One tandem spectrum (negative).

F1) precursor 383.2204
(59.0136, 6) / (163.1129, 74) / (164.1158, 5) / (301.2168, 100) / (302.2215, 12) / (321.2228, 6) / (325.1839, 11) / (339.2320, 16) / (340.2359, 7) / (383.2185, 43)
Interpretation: Mass differences fit CO2 to 339.2320. Small ions: 163.1129 C11H15O-, 59.0136 C2H3O2-. Collision energy 27.5.

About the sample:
Study organism: Sagittaria trifolia
Acquired on: Q Exactive
Project: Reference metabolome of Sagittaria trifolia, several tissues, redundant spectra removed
